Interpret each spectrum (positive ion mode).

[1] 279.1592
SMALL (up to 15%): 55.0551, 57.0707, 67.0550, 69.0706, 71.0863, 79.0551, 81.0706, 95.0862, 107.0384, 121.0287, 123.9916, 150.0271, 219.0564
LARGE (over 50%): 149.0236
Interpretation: C16H23O4+; most likely C16H22O4 as [M+H]+. No structure assigned. Likely class: Benzene and substituted derivatives. Confidence 0.99. It comes off at 15.4 min. CE 55.
Annotated peaks: m/z 57.0707 C4H9+ | m/z 67.0550 C5H7+ | m/z 69.0706 C5H9+ | m/z 81.0706 C6H9+ | m/z 95.0862 C7H11+ | m/z 121.0287 C7H5O2+ | m/z 149.0236 C8H5O3+
Chance of each structure for C16H22O4 [M+H]+: 0.30 Dibutyl phthalate, CCCCOC(=O)c1ccccc1C(=O)OCCCC | 0.08 Diisobutyl phthalate, CC(C)COC(=O)c1ccccc1C(=O)OCC(C)C | 0.62 something else

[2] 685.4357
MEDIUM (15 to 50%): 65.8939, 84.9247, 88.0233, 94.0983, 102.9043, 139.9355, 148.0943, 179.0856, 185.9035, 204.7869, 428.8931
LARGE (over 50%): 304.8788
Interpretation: The ion is C42H63NaO4P+. Another ion of the same compound would help confirm this. Much of the strong signal is not assigned to this ion. It comes off at 15.4 min. CE 55.

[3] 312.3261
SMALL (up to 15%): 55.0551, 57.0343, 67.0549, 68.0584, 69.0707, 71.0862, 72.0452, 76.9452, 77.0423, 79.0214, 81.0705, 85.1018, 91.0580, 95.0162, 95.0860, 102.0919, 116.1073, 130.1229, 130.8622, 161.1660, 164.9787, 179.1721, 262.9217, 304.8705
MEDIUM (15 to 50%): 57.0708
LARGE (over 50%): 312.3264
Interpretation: [M+H]+ of C20H41NO; a weak lead is N,N-dimethyloctadecanamide, CCCCCCCCCCCCCCCCCC(=O)N(C)C or something close to it. Likely class: Fatty Acyls. Confidence 0.67. It comes off at 15.4 min. CE 55.
Annotated peaks: m/z 55.0551 C4H7+ | m/z 57.0343 C3H5O+ | m/z 57.0708 C4H9+ | m/z 67.0549 C5H7+ | m/z 69.0707 C5H9+ | m/z 71.0862 C5H11+ | m/z 72.0452 C3H6NO+ | m/z 81.0705 C6H9+ | m/z 85.1018 C6H13+ | m/z 95.0860 C7H11+ | m/z 102.0919 C5H12NO+ | m/z 116.1073 C6H14NO+ | m/z 130.1229 C7H16NO+ | m/z 312.3264 precursor
Chance of each structure for C20H41NO [M+H]+: 0.67 N,N-dimethyloctadecanamide, CCCCCCCCCCCCCCCCCC(=O)N(C)C | 0.33 something else

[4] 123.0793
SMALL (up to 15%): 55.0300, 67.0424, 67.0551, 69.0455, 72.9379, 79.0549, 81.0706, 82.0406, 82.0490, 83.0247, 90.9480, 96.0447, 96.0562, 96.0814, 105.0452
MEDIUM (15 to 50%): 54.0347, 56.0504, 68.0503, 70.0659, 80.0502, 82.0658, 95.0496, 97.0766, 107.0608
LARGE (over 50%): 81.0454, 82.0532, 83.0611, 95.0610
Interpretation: Small ions: 107.0608 C6H7N2+, 96.0562 C4H6N3+, 95.0610 C5H7N2+, 95.0496 C6H7O+, 83.0611 C4H7N2+, 82.0658 C5H8N+, 82.0406 C3H4N3+, 81.0706 C6H9+, 81.0454 C4H5N2+, 80.0502 C5H6N+, 79.0549 C6H7+, 70.0659 C4H8N+, 68.0503 C4H6N+. It comes off at 15.4 min. CE 55.

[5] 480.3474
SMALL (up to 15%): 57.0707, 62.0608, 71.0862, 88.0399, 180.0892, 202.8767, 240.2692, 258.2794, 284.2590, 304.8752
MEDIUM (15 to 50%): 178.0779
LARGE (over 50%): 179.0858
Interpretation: Best ion formula, uncertain: C31H46NO3+. Confidence 0.85. It comes off at 15.5 min. CE 55.
Annotated peaks: m/z 57.0707 C4H9+ | m/z 178.0779 C14H10+• | m/z 179.0858 C14H11+ | m/z 258.2794 C16H36NO+

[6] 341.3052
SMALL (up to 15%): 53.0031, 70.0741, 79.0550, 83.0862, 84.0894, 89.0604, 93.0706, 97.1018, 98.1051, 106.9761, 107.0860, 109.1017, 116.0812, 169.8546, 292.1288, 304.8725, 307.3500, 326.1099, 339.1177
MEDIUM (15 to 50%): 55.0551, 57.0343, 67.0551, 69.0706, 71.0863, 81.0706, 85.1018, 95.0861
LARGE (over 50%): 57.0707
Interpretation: Likely the lipid MG 18:0 (C21H42O4, [M+H-H2O]+). Confidence 0.80. It comes off at 15.5 min. CE 55.
Annotated peaks: m/z 53.0031 C3HO+ | m/z 55.0551 C4H7+ | m/z 57.0343 C3H5O+ | m/z 57.0707 C4H9+ | m/z 67.0551 C5H7+ | m/z 69.0706 C5H9+ | m/z 71.0863 C5H11+ | m/z 81.0706 C6H9+ | m/z 83.0862 C6H11+ | m/z 85.1018 C6H13+ | m/z 93.0706 C7H9+ | m/z 95.0861 C7H11+ | m/z 97.1018 C7H13+ | m/z 109.1017 C8H13+

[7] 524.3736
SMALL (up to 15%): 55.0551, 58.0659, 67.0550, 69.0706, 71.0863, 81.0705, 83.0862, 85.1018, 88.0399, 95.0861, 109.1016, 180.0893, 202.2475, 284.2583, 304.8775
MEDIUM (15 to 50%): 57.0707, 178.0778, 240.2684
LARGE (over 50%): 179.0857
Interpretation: Best ion formula, uncertain: C33H50NO4+. Confidence 0.51. It comes off at 15.5 min. CE 55.
Annotated peaks: m/z 55.0551 C4H7+ | m/z 57.0707 C4H9+ | m/z 67.0550 C5H7+ | m/z 69.0706 C5H9+ | m/z 71.0863 C5H11+ | m/z 81.0705 C6H9+ | m/z 83.0862 C6H11+ | m/z 85.1018 C6H13+ | m/z 88.0399 C3H6NO2+ | m/z 95.0861 C7H11+ | m/z 178.0778 C14H10+• | m/z 179.0857 C14H11+

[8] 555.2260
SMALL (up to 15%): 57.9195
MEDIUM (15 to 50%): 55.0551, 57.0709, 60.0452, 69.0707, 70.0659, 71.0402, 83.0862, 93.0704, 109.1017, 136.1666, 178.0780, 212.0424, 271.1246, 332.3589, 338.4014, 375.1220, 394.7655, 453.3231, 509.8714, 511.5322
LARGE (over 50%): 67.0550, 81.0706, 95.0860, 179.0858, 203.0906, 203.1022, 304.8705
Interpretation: C34H32N2NaO4+; most likely C34H32N2O4 as [M+Na]+. No structure assigned. Another ion of the same compound would help confirm this. Confidence 0.87. It comes off at 15.5 min. CE 55.
Annotated peaks: m/z 55.0551 C4H7+ | m/z 57.0709 C4H9+ | m/z 60.0452 C2H6NO+ | m/z 67.0550 C5H7+ | m/z 69.0707 C5H9+ | m/z 70.0659 C4H8N+ | m/z 81.0706 C6H9+ | m/z 83.0862 C6H11+ | m/z 93.0704 C7H9+ | m/z 95.0860 C7H11+ | m/z 109.1017 C8H13+ | m/z 178.0780 C14H10+• | m/z 179.0858 C14H11+ | m/z 203.1022 C6H16N2NaO4+ | m/z 271.1246 C19H15N2+

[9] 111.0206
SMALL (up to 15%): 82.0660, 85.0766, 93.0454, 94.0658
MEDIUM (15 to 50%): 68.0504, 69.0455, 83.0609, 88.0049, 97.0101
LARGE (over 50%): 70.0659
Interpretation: No annotation. It comes off at 15.5 min. CE 55.

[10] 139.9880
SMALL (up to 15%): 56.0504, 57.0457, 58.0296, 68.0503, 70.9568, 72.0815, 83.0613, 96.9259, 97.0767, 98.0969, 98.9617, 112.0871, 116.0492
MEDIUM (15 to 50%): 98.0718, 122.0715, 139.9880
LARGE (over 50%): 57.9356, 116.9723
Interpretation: Likely nickel adduct ion: NiC4H6N2+. Confidence 0.60. It comes off at 15.5 min. CE 55.

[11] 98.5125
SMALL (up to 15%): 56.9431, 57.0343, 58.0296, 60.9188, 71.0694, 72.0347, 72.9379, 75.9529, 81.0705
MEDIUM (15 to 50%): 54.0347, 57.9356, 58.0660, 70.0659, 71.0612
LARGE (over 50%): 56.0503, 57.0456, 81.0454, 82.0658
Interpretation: Unassigned. It comes off at 15.5 min. CE 55.

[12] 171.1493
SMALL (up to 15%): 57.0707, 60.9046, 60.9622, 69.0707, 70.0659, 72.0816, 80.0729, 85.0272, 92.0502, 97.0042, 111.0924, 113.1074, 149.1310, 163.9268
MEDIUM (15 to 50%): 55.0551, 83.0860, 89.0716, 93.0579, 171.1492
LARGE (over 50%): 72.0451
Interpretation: C9H19N2O+; most likely C9H18N2O as [M+H]+. No structure assigned. Confidence 0.87. It comes off at 15.5 min. CE 55.
Annotated peaks: m/z 55.0551 C4H7+ | m/z 57.0707 C4H9+ | m/z 70.0659 C4H8N+ | m/z 72.0451 C3H6NO+ | m/z 72.0816 C4H10N+ | m/z 83.0860 C6H11+ | m/z 89.0716 C3H9N2O+ | m/z 92.0502 C6H6N+ | m/z 93.0579 C6H7N+• | m/z 111.0924 C6H11N2+ | m/z 171.1492 precursor
Chance of each structure for C9H18N2O [M+H]+: 0.17 3-Cyclohexyl-1,1-dimethylurea, CN(C)C(=O)NC1CCCCC1 | 0.83 something else

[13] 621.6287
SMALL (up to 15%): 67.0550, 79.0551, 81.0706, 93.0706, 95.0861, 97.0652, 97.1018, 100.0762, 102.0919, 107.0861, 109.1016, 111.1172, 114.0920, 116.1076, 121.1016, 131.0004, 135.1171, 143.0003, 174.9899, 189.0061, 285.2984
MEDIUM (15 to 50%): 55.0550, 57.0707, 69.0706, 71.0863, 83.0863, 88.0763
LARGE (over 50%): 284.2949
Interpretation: C40H81N2O2+; most likely C40H80N2O2 as [M+H]+. No structure assigned. A better scan would help confirm this. Confidence 0.71. It comes off at 15.5 min. CE 55.
Annotated peaks: m/z 55.0550 C4H7+ | m/z 57.0707 C4H9+ | m/z 67.0550 C5H7+ | m/z 69.0706 C5H9+ | m/z 71.0863 C5H11+ | m/z 79.0551 C6H7+ | m/z 81.0706 C6H9+ | m/z 83.0863 C6H11+ | m/z 88.0763 C4H10NO+ | m/z 93.0706 C7H9+ | m/z 95.0861 C7H11+ | m/z 97.0652 C6H9O+ | m/z 97.1018 C7H13+ | m/z 100.0762 C5H10NO+ | m/z 102.0919 C5H12NO+ | m/z 107.0861 C8H11+ | m/z 109.1016 C8H13+ | m/z 111.1172 C8H15+ | m/z 114.0920 C6H12NO+ | m/z 116.1076 C6H14NO+ | m/z 121.1016 C9H13+ | m/z 135.1171 C10H15+
Chance of each structure for C40H80N2O2 [M+H]+: 0.31 N-[4-(octadecanoylamino)butyl]octadecanamide, CCCCCCCCCCCCCCCCCC(=O)NCCCCNC(=O)CCCCCCCCCCCCCCCCC | 0.69 something else

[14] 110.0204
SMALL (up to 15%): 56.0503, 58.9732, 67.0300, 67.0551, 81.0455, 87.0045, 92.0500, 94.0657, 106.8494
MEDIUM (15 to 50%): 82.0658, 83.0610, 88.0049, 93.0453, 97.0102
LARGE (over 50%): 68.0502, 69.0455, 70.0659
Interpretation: No confident match or formula. The spectrum may be mixed. It comes off at 15.5 min. CE 55.

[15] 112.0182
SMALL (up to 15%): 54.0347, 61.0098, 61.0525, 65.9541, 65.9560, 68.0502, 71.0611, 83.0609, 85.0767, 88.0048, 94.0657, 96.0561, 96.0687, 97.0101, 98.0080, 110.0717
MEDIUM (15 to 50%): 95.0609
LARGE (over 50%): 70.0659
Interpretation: Unknown. The spectrum may be mixed. It comes off at 15.6 min. CE 55.

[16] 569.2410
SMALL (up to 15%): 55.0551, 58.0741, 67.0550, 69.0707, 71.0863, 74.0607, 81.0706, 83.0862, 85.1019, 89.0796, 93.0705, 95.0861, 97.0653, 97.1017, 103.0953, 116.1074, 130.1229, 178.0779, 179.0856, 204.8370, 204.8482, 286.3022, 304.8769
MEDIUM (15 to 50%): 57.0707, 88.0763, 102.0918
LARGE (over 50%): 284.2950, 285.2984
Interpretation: Best ion formula, uncertain: C35H34N2NaO4+. Another ion of the same compound would help confirm this. Much of the strong signal is not assigned to this ion. The spectrum may be mixed. It comes off at 15.6 min. CE 55.

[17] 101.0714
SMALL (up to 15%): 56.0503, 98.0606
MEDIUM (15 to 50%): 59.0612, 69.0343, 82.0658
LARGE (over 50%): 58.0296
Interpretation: C4H9N2O+; most likely C4H8N2O as [M+H]+. No structure assigned. Confidence 0.79. The spectrum may be mixed. It comes off at 15.6 min. CE 55.
Annotated peaks: m/z 56.0503 C3H6N+ | m/z 58.0296 C2H4NO+ | m/z 59.0612 C2H7N2+

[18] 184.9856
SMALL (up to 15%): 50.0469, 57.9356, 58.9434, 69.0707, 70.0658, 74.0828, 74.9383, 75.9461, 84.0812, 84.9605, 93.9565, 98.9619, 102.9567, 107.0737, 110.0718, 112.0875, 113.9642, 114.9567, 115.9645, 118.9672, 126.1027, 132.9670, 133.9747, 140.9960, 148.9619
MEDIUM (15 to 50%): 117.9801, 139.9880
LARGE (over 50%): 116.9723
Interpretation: Likely inorganic or metal-containing ion. Confidence 0.80. It comes off at 15.6 min. CE 55.

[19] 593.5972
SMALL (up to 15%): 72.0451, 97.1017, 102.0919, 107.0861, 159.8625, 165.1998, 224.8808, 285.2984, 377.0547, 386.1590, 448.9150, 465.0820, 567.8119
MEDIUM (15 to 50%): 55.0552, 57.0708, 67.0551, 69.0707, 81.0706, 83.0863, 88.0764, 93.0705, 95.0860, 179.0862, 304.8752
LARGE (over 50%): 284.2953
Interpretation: Small ions: 107.0861 C8H11+, 102.0919 C5H12NO+, 97.1017 C7H13+, 95.0860 C7H11+, 93.0705 C7H9+, 88.0764 C4H10NO+, 83.0863 C6H11+, 81.0706 C6H9+, 72.0451 C3H6NO+. It comes off at 15.7 min. CE 55.

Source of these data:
Species: Bacteroides fragilis
Mass spectrometer: Thermo Q-Exactive HF
Preparation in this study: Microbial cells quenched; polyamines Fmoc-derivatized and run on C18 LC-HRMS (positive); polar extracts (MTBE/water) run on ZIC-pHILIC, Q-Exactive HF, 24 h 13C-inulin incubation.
Run details: treatment: 13C-labelled inulin tracer; material: microbial cells; time: 24 h; method: Fmoc-derivatization-LC-HRMS; strain: ATCC 25285
Title: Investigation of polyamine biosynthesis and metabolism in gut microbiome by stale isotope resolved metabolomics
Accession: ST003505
